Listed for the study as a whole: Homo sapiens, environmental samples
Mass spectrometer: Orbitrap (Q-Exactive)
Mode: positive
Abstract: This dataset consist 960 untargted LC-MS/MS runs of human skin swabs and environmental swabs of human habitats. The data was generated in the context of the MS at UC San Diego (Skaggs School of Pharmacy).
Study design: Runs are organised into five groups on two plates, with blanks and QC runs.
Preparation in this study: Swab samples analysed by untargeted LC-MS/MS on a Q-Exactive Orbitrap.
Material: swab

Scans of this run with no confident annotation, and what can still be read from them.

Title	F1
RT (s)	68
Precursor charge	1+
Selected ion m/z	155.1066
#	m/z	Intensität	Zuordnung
1	155.1066	65	precursor
2	149.9634	7
3	144.9664	8
4	140.0467	15
5	139.0753	30	C8H11O2+ (loss of CH4)
6	137.0978	15
7	137.0597	22
8	137.0249	7
9	131.9742	28
10	128.0706	14
11	127.0756	11	C7H11O2+ (loss of C2H4)
12	126.9557	8
13	119.0495	8
14	114.0916	33
15	113.9639	69
16	113.0600	12	C6H9O2+ (loss of C3H6)
17	112.0771	7
18	111.0807	36	C7H11O+ (loss of C2H4O)
19	111.0443	26	C6H7O2+ (loss of C3H8)
20	110.0725	13
21	109.1015	28	C8H13+ (loss of CH2O2)
22	109.0651	45	C7H9O+ (loss of C2H6O)
23	99.0444	41	C5H7O2+ (loss of C4H8)
24	97.0652	100	C6H9O+ (loss of C3H6O)
25	97.0298	12
26	95.0860	39	C7H11+ (loss of C2H4O2)
27	95.0496	77	C6H7O+ (loss of C3H8O)
28	93.0704	39	C7H9+ (loss of C2H6O2)
29	91.0557	11
30	90.9481	16
31	85.0662	16
32	85.0298	9
33	83.0861	8	C6H11+ (loss of C3H4O2)
34	83.0506	12
35	81.0704	34	C6H9+ (loss of C3H6O2)
36	79.0556	15
$$$$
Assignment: Likely formula C9H14O2 ([M+H]+, ion C9H15O2+). Estimated probability 0.83.

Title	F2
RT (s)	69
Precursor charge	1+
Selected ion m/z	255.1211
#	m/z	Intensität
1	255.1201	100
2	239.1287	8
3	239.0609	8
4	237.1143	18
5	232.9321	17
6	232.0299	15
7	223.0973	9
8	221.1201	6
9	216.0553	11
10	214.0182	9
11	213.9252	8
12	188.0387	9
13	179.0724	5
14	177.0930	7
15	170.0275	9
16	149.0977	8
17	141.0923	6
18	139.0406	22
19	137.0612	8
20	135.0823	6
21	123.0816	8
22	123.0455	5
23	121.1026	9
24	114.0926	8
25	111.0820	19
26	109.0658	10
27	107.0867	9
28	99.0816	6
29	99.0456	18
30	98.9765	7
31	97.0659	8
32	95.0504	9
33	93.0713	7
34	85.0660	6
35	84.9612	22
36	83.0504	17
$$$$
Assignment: Ion formula probably C11H20NaO5+. The call may need more than this one scan.

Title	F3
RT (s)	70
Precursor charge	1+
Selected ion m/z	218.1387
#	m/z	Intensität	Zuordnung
1	197.0509	3
2	197.0147	2
3	196.9419	3
4	195.9456	3
5	194.9436	34
6	184.1077	15
7	183.1015	100	C10H15O3+ (loss of H2O + NH3)
8	172.9542	3
9	166.0960	3
10	165.0910	26	C10H13O2+ (loss of 2 H2O + NH3)
11	162.9712	7
12	155.1088	13
13	141.0927	6
14	139.0759	3
15	137.0979	8
16	127.0770	8
17	125.0615	7
18	123.0806	11
19	119.0870	2
20	109.1023	2
21	99.0444	31	C5H7O2+
22	97.0656	3
23	95.0870	6
24	95.0506	3
25	93.0710	2
26	84.9609	3
27	81.0710	5
$$$$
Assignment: Ion formula C10H20NO4+; adduct and structure open. A better scan would help confirm this. Estimated probability 0.98.

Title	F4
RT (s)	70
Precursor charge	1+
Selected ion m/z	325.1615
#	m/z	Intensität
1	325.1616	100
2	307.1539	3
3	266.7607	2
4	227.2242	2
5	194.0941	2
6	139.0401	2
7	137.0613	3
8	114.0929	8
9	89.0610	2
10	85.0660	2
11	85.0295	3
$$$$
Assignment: Ion formula probably C15H26NaO6+. A better scan would help confirm this.

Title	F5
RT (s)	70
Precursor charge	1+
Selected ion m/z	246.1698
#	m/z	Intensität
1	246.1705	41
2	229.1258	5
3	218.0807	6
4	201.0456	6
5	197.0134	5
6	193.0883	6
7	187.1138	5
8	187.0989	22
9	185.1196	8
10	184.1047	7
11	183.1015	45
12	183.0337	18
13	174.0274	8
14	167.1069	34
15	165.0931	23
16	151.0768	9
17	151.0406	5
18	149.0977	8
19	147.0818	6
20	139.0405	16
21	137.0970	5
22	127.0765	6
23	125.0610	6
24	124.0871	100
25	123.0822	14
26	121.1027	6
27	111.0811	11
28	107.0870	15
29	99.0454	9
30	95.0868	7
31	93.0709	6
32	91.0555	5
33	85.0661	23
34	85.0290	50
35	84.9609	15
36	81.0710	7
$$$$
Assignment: Ion formula probably C12H24NO4+.

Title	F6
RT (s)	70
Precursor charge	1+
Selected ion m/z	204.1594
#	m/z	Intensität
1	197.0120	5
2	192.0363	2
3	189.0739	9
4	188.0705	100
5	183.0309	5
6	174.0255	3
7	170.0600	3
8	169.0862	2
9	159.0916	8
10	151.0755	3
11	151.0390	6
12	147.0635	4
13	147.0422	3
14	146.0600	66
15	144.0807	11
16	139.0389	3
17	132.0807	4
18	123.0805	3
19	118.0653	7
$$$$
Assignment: Ion formula probably C10H22NO3+. A better scan would help confirm this. Much of the strong signal is not assigned to this ion.

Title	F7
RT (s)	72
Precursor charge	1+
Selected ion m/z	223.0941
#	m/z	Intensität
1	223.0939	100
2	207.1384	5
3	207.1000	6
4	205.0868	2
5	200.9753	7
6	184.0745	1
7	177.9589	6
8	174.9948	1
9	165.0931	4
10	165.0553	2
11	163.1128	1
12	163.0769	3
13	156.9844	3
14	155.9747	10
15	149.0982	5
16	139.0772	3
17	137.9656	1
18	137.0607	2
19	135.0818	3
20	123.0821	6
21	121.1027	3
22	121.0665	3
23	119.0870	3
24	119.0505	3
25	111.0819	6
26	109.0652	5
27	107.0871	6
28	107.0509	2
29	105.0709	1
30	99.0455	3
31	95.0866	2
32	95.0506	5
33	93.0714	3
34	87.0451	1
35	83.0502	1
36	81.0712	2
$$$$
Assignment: Ion formula C10H16NaO4+; adduct and structure open. A better scan would help confirm this.

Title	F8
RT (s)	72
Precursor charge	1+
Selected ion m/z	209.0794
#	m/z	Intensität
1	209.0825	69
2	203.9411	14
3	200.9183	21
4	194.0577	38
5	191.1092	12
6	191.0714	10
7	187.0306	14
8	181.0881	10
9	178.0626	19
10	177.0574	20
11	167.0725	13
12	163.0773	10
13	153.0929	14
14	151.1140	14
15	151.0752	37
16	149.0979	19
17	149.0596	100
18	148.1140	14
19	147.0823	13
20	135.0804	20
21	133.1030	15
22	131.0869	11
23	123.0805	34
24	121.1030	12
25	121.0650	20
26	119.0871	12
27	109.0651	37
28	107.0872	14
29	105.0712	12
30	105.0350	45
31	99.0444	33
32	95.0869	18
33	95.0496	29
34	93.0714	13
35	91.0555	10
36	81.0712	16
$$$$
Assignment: Small ions: 121.0650 C8H9O+, 109.0651 C7H9O+, 99.0444 C5H7O2+, 95.0496 C6H7O+. No formula scored well. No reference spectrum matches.

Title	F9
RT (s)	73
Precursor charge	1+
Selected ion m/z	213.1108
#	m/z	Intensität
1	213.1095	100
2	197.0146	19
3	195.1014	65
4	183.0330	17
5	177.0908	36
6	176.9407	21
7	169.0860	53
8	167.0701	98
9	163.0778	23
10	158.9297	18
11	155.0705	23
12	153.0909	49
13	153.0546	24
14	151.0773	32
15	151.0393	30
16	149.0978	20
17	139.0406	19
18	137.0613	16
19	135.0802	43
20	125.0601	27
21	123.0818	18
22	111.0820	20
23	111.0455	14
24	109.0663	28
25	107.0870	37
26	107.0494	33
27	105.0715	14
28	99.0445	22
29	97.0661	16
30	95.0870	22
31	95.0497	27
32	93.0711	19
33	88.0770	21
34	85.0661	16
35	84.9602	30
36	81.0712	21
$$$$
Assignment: Losses from the precursor: H2O to 195.1014, 2 H2O to 177.0908, C2H6O to 167.0701, C2H4O2 to 153.0909. Small ions: 155.0705 C8H11O3+, 125.0601 C7H9O2+, 107.0494 C7H7O+, 99.0445 C5H7O2+, 95.0497 C6H7O+. No formula scored well. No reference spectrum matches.

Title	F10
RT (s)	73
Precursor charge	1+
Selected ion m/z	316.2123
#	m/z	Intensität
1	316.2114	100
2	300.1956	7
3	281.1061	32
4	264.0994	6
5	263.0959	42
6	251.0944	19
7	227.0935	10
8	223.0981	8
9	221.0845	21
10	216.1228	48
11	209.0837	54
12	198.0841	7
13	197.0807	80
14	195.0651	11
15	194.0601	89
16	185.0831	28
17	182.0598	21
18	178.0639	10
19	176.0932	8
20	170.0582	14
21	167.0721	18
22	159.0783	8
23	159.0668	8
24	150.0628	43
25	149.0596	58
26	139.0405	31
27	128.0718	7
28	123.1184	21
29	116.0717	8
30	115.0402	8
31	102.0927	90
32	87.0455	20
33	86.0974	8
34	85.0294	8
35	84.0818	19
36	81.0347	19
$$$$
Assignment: Ion formula C16H30NO5+; adduct and structure open. A better scan would help confirm this. Much of the strong signal is not assigned to this ion.

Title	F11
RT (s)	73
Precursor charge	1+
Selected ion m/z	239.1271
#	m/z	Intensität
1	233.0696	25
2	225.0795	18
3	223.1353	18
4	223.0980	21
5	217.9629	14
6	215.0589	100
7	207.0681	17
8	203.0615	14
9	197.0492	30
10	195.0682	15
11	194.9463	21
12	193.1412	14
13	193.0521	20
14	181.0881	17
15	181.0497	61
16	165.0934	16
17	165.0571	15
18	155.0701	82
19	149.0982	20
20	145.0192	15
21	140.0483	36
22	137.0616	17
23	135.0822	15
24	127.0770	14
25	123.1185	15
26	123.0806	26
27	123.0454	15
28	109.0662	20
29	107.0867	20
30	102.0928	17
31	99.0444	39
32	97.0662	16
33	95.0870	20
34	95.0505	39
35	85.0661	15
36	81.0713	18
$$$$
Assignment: Ion formula probably C13H19O4+. The call may need more than this one scan. Much of the strong signal is not assigned to this ion.

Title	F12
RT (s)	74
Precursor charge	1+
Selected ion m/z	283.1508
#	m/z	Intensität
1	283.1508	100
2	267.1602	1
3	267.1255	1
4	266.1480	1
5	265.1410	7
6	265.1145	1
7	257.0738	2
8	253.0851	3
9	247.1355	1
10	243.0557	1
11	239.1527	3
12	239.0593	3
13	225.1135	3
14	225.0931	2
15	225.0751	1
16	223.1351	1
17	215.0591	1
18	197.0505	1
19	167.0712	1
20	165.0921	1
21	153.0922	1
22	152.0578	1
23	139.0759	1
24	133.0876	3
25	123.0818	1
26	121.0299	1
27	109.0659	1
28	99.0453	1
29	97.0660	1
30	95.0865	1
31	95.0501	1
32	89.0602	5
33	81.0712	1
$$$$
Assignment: Ion formula probably C13H24NaO5+. A better scan would help confirm this.

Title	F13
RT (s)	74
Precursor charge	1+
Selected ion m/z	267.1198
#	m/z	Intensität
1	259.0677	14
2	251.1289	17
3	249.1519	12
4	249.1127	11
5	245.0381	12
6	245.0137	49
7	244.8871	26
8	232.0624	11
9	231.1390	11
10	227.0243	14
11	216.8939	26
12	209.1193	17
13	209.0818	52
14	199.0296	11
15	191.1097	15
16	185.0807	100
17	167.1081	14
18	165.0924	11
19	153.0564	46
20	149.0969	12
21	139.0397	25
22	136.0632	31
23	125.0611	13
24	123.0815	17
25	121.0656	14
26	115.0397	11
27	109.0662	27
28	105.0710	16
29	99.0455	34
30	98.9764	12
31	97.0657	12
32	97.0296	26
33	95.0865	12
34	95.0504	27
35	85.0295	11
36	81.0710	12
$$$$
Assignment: Small ions: 115.0397 C5H7O3+. No formula scored well. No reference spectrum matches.

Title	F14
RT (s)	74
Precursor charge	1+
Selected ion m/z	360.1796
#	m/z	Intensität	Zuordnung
1	181.0521	100	C12H7NO+•
2	163.0762	15	C10H11O2+
3	155.0723	5
4	145.0507	9
5	139.0404	7
6	137.0614	6
7	132.1038	5
8	127.0404	20
9	105.0343	16	C7H5O+
10	102.0926	10
11	97.0294	6	C5H5O2+
12	86.0975	7
13	85.0298	26
14	85.0251	6
$$$$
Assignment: Ion formula probably C20H26NO5+. Class: Benzene and substituted derivatives. A better scan would help confirm this. Estimated probability 0.89.

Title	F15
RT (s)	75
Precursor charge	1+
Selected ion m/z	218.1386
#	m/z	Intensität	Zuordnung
1	215.0616	2
2	196.9422	4
3	194.9435	26
4	184.1076	10
5	183.1015	100	C10H15O3+ (loss of H2O + NH3)
6	166.0957	2
7	165.0908	25	C10H13O2+ (loss of 2 H2O + NH3)
8	155.1065	17	C9H15O2+ (loss of CH5NO2)
9	147.0813	4
10	141.0927	8
11	139.0765	4
12	137.0977	7
13	127.0770	7
14	125.0608	4
15	123.0805	10
16	99.0445	28	C5H7O2+
17	97.0661	5
18	95.0869	6
19	95.0503	3
20	81.0707	3
$$$$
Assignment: Likely formula C10H16O4 ([M+NH4]+, ion C10H20NO4+). A better scan would help confirm this. Estimated probability 0.92.

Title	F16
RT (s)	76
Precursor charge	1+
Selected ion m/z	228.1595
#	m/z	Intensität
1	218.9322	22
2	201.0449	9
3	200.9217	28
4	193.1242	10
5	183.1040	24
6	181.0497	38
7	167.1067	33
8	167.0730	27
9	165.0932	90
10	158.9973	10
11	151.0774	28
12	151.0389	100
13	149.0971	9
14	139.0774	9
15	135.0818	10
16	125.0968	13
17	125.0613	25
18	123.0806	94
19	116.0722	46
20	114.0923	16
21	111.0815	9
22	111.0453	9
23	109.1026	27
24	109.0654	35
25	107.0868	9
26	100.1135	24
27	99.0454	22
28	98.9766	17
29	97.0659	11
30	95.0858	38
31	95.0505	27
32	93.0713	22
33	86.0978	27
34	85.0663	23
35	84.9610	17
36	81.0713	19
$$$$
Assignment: Ion formula C12H22NO3+; adduct and structure open. A better scan would help confirm this.
